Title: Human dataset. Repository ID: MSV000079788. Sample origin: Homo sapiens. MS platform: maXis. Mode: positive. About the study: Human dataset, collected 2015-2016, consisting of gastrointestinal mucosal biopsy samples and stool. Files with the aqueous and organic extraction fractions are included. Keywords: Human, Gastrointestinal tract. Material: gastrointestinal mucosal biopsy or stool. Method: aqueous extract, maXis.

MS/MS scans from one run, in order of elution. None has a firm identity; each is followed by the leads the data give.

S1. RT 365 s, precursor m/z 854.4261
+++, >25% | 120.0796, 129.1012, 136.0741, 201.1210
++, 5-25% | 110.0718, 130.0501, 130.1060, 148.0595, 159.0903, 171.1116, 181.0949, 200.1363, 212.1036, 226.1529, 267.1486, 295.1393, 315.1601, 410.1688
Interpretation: Small ions: 159.0903 C10H11N2+, 120.0796 C8H10N+. Often a marker: 159.0903 (tryptophan immonium), 120.0796 (phenylalanine immonium); isomers are possible.

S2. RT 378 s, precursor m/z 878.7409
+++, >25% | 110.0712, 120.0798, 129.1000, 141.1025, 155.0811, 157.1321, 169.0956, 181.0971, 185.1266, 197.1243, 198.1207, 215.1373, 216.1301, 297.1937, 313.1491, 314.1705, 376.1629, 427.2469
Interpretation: Small ions: 120.0798 C8H10N+. Often a marker: 120.0798 (phenylalanine immonium); isomers are possible.

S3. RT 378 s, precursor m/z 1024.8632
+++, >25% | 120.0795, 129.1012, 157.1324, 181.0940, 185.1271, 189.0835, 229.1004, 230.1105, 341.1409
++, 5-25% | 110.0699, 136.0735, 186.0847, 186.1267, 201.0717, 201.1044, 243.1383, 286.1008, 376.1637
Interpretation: Small ions: 120.0795 C8H10N+, 110.0699 C5H8N3+. Often a marker: 120.0795 (phenylalanine immonium), 110.0699 (histidine immonium); isomers are possible.

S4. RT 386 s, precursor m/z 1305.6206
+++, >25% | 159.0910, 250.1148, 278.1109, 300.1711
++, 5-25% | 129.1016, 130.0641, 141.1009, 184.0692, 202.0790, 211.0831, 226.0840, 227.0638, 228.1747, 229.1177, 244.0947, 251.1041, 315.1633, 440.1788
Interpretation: Small ions: 159.0910 C10H11N2+, 130.0641 C9H8N+. Often a marker: 159.0910 (tryptophan immonium), 130.0641 (indole methylene); isomers are possible.

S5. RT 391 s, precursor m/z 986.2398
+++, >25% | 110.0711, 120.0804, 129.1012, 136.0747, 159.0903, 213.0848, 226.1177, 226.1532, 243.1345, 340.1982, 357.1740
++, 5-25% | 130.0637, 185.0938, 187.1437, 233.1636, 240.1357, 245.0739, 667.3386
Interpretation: Small ions: 159.0903 C10H11N2+, 130.0637 C9H8N+, 120.0804 C8H10N+. Often a marker: 159.0903 (tryptophan immonium), 130.0637 (indole methylene), 120.0804 (phenylalanine immonium); isomers are possible.

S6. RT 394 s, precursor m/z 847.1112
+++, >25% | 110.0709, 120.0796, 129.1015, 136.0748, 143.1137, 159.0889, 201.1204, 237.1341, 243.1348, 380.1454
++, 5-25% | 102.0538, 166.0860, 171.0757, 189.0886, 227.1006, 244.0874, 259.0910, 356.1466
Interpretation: Small ions: 171.0757 C7H11N2O3+, 166.0860 C9H12NO2+, 136.0748 C8H10NO+, 120.0796 C8H10N+, 102.0538 C4H8NO2+. Often a marker: 136.0748 (tyrosine immonium), 120.0796 (phenylalanine immonium); isomers are possible.

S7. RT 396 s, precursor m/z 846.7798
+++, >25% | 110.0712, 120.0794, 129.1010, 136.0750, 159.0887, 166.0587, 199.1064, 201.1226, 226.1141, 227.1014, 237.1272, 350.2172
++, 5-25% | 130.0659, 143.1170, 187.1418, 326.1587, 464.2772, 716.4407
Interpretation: Small ions: 143.1170 C7H15N2O+, 136.0750 C8H10NO+, 120.0794 C8H10N+. Often a marker: 136.0750 (tyrosine immonium), 120.0794 (phenylalanine immonium); isomers are possible.

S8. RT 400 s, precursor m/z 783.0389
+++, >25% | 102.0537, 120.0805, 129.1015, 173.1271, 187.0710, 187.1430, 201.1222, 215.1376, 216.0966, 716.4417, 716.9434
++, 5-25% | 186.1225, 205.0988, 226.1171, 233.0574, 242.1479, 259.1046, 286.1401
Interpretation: Small ions: 120.0805 C8H10N+, 102.0537 C4H8NO2+. Often a marker: 120.0805 (phenylalanine immonium); isomers are possible.

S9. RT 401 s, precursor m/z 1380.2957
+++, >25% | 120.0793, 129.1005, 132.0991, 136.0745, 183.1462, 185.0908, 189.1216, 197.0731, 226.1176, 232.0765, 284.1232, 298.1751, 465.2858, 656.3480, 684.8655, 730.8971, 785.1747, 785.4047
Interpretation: Unassigned.

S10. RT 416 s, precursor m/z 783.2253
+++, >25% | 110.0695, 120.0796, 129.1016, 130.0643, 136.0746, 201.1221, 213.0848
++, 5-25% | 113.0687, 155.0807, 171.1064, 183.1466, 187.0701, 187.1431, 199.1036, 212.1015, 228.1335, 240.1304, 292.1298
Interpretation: Small ions: 155.0807 C7H11N2O2+, 130.0643 C9H8N+, 120.0796 C8H10N+. Often a marker: 130.0643 (indole methylene), 120.0796 (phenylalanine immonium); isomers are possible.

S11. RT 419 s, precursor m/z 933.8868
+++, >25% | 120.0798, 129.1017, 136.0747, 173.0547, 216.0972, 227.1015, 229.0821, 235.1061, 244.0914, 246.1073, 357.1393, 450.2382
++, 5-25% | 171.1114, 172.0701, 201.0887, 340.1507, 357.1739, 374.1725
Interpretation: Small ions: 173.0547 C6H9N2O4+, 172.0701 C6H10N3O3+, 120.0798 C8H10N+. Often a marker: 120.0798 (phenylalanine immonium); isomers are possible.

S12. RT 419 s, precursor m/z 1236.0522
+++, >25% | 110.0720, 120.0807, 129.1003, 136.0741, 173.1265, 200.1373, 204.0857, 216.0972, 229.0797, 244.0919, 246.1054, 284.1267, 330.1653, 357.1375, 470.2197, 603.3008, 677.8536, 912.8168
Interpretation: Small ions: 120.0807 C8H10N+. Often a marker: 120.0807 (phenylalanine immonium); isomers are possible.

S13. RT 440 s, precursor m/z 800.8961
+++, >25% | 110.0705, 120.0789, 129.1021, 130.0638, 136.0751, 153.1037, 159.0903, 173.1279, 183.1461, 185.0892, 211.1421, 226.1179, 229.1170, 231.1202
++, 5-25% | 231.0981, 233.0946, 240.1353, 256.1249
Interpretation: Small ions: 159.0903 C10H11N2+, 136.0751 C8H10NO+, 130.0638 C9H8N+, 110.0705 C5H8N3+. Often a marker: 159.0903 (tryptophan immonium), 136.0751 (tyrosine immonium), 130.0638 (indole methylene); isomers are possible.

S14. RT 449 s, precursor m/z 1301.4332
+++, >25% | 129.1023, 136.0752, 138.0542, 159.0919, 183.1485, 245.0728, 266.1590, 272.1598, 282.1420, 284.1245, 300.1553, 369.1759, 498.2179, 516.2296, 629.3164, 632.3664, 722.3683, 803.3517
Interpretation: Small ions: 138.0542 C7H8NO2+, 136.0752 C8H10NO+. Often a marker: 136.0752 (tyrosine immonium); isomers are possible.

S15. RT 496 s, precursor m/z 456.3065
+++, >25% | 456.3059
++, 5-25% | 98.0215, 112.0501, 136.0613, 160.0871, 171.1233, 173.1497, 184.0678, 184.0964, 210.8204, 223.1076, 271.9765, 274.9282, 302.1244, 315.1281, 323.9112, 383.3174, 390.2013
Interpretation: The ion is C26H43NNaO4+. Another ion of the same compound would help confirm this.

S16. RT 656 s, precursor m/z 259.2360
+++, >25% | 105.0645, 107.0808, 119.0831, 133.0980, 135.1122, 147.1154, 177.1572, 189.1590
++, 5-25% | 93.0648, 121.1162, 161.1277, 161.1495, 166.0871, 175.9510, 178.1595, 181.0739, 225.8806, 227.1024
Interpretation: Small ions: 161.1277 C7H17N2O2+, 135.1122 C5H15N2O2+, 107.0808 C3H11N2O2+, 105.0645 C3H9N2O2+.

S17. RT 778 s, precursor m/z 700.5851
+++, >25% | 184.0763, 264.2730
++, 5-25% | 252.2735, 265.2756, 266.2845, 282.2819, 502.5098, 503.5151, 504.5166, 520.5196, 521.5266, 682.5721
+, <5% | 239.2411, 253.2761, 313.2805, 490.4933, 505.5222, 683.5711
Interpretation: Neutral losses: H2O to 682.5721, C6H12O6 to 520.5196.

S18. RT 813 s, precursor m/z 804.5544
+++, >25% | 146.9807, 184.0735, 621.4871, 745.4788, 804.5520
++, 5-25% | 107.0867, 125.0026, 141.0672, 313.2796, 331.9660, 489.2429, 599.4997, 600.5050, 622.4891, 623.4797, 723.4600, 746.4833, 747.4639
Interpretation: Neutral losses: C3H9N to 745.4788.

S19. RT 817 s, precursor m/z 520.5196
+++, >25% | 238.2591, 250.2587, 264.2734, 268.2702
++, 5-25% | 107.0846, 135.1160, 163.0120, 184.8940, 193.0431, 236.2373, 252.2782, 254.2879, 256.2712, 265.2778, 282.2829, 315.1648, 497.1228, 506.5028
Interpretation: Small ions: 135.1160 C10H15+, 107.0846 C8H11+.
